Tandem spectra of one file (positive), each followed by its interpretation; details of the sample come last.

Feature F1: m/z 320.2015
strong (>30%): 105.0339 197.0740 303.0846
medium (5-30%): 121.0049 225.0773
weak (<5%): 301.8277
Best ion formula, uncertain: C22H26NO+. A better scan would help confirm this. Some main peaks are unassigned, so the spectrum may be mixed. Retention 7.2 min.

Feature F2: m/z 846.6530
strong (>30%): 115.1119 [C7H15O+] 117.0912 [C6H13O2+] 173.1541 [C10H21O2+]
medium (5-30%): 97.1009 [C7H13+] 101.0956 [C6H13O+] 115.0750 [C6H11O2+] 157.1223 [C9H17O2+] 175.1330 [C9H19O3+] 231.1951
weak (<5%): 99.0801 [C6H11O+] 119.0654 185.0119 196.1911 233.1755 [C12H25O4+] 274.9375 288.7703 320.1997 388.1949 391.8453 416.8480 451.4009 481.0031 596.5765 646.1780 663.8077 675.9495
Ion C43H92NO14+, likely [M+NH4]+ of C43H88O14; structure open. Class: Organooxygen compounds. Retention 7.3 min.
Possible structures for C43H88O14 [M+NH4]+ (probability): CCCCOCC(C)OCC(C)OCC(C)OCC(C)OCC(C)OCC(C)OCC(C)OCC(C)OCC(C)OCC(C)OCC(C)OCC(C)OCC(C)O (in silico), p=17% | CCCCOC(C)COC(C)COC(C)COC(C)COC(C)COC(C)COC(C)COC(C)COC(C)COC(C)COC(C)COC(C)COC(C)CO, p=9% | other, p=74%

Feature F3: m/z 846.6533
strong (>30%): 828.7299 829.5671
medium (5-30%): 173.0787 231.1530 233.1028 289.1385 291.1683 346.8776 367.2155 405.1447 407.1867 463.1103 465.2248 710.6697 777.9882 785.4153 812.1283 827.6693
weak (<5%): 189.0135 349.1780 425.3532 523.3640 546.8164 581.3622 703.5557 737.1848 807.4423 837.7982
Best ion formula, uncertain: C43H92NO14+. A better scan would help confirm this. Some main peaks are unassigned, so the spectrum may be mixed. Retention 7.4 min.

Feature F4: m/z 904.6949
strong (>30%): 115.1120 [C7H15O+] 117.0913 [C6H13O2+] 173.1544 [C10H21O2+]
medium (5-30%): 97.1016 [C7H13+] 101.0965 [C6H13O+] 115.0758 [C6H11O2+] 159.1389 [C9H19O2+] 175.1340 [C9H19O3+] 184.0752 231.1968 [C13H27O3+] 376.0633
weak (<5%): 100.9313 198.0594 224.0345 270.7469 279.8289 363.1149 432.8742 552.5913 608.8734 622.3083 636.4905 727.0701 782.2222 814.7766
Best ion formula, uncertain: C46H98NO15+. Retention 7.5 min.
Possible structures for C46H94O15 [M+NH4]+ (probability): CCCCOCC(C)OCC(C)OCC(C)OCC(C)OCC(C)OCC(C)OCC(C)OCC(C)OCC(C)OCC(C)OCC(C)OCC(C)OCC(C)OCC(C)O, p=43% | CCCCOC(C)COC(C)COC(C)COC(C)COC(C)COC(C)COC(C)COC(C)COC(C)COC(C)COC(C)COC(C)COC(C)COC(C)CO, p=9% | other, p=48%

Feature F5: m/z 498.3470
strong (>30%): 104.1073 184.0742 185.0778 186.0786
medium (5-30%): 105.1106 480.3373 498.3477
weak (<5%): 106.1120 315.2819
Best ion formula, uncertain: C24H51NO7P+. The selected precursor is its M+2 isotope peak. Retention 7.7 min.

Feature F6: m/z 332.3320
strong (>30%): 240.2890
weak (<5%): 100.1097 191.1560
Best ion formula, uncertain: C23H42N+. Some main peaks are unassigned, so the spectrum may be mixed. Retention 7.8 min.

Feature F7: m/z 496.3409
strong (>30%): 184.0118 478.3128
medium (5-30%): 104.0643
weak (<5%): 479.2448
Best ion formula, uncertain: C24H51NO7P+. A better scan would help confirm this. Some main peaks are unassigned, so the spectrum may be mixed. Retention 7.8 min.

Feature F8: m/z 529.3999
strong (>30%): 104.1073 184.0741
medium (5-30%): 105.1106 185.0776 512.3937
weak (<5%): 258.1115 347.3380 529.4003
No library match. Formula candidates: C32H53N2O4+ (58% of fragment height); C25H58N2O7P+ (72% of fragment height). Low-mass fragments fit 104.1073 C5H14NO+. Often a marker: 104.1073 (choline); isomers are possible. Retention 7.9 min.

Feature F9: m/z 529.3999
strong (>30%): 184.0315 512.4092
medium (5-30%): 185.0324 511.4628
Best ion formula, uncertain: C32H53N2O4+. A better scan would help confirm this. Some main peaks are unassigned, so the spectrum may be mixed. Retention 7.9 min.

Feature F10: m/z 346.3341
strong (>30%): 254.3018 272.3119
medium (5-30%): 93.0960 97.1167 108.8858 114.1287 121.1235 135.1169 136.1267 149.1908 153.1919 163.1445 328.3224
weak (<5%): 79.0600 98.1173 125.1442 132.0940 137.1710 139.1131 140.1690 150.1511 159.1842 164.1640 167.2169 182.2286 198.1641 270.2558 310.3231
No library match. No confident formula. Low-mass fragments fit 135.1169 C10H15+. Retention 7.9 min.

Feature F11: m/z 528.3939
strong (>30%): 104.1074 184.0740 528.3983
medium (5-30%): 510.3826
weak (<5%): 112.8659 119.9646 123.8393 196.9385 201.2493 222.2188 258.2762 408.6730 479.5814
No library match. Formula candidates: C28H55N3O4P+ (56% of fragment height). Low-mass fragments fit 104.1074 C5H14NO+. Often a marker: 104.1074 (choline); isomers are possible. Retention 8.0 min.

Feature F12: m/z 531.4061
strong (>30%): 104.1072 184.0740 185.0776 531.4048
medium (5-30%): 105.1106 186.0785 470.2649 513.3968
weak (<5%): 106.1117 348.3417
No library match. No confident formula. Losses from the precursor: H2O to 513.3968. Low-mass fragments fit 104.1072 C5H14NO+. Often a marker: 104.1072 (choline); isomers are possible. Retention 8.0 min.

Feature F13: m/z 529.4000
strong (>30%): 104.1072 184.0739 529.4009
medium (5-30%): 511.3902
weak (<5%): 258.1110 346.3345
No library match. Formula candidates: C32H53N2O4+ (93% of fragment height); C25H58N2O7P+ (100% of fragment height). The first would be C32H52N2O4 as [M+H]+. Assuming C32H53N2O4+: fragment formulas: 511.3902 C32H51N2O3+, 104.1072 C5H14NO+. Losses from the precursor: H2O to 511.3902. Retention 8.1 min.

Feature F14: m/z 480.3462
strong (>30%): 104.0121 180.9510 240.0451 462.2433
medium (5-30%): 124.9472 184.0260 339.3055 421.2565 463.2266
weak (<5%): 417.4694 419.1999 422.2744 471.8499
Ion formula C24H51NO6P+; adduct and structure open. A better scan would help confirm this. Retention 8.3 min.

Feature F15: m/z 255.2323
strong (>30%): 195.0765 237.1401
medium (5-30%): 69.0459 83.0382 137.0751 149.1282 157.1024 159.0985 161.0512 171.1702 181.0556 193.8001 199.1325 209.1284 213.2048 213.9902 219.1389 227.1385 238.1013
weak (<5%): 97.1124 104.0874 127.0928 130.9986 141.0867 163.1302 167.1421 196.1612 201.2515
Ion formula C16H31O2+; adduct and structure open. A better scan would help confirm this. Some main peaks are unassigned, so the spectrum may be mixed. Retention 8.6 min.

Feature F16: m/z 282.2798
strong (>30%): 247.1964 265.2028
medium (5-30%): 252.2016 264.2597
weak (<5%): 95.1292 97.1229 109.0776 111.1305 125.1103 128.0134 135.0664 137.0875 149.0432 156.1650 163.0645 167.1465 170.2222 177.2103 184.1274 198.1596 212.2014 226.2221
Best ion formula, uncertain: C18H36NO+. Some main peaks are unassigned, so the spectrum may be mixed. Retention 8.6 min.

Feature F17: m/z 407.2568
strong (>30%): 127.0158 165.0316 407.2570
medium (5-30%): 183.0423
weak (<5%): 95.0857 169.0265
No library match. Formula candidates: C20H40O6P+ (88% of fragment height); C25H36NaO3+ (88% of fragment height). The first would be C20H39O6P as [M+H]+. Assuming C20H40O6P+: assigned ions: 183.0423 C5H12O5P+, 165.0316 C5H10O4P+, 127.0158 C2H8O4P+. Retention 8.7 min.

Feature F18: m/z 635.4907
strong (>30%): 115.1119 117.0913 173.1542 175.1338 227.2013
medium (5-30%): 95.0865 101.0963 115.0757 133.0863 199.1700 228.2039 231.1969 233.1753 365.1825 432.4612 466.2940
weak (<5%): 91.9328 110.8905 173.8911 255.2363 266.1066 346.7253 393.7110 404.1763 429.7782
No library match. Formula candidates: C38H67O7+ (75% of fragment height). Low-mass fragments fit 173.1542 C10H21O2+, 133.0863 C6H13O3+, 117.0913 C6H13O2+, 115.1119 C7H15O+, 115.0757 C6H11O2+, 101.0963 C6H13O+. Often a marker: 133.0863 (polyethylene glycol unit); isomers are possible. Retention 8.7 min.

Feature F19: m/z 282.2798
strong (>30%): 282.2800 [precursor]
medium (5-30%): 97.1014 [C7H13+] 111.1170 [C8H15+] 114.0916 [C6H12NO+] 128.1073 [C7H14NO+] 149.1330 [C11H17+] 247.2429 [C18H31+] 265.2534 [C18H33O+]
weak (<5%): 95.0857 [C7H11+] 97.0650 [C6H9O+] 100.0760 [C5H10NO+] 109.1014 [C8H13+] 111.0806 [C7H11O+] 121.1015 [C9H13+] 123.1170 [C9H15+] 125.0964 [C8H13O+] 125.1328 [C9H17+] 135.1173 [C10H15+] 139.1123 [C9H15O+] 142.1228 [C8H16NO+] 153.1281 [C10H17O+] 156.1391 [C9H18NO+] 163.1486 170.1548 [C10H20NO+] 177.1643 191.1799 198.1867 [C12H24NO+] 212.2011 [C13H26NO+]
A weak lead: FA 18:1 amide, C18H35NO, [M+H]+. Retention 8.8 min.

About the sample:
Organism or sample type: Homo sapiens
Mass spectrometer: LTQ Orbitrap Velos
Treatment: mock infection
Strain: HEK293T-ACE2
Material: cells
Dataset: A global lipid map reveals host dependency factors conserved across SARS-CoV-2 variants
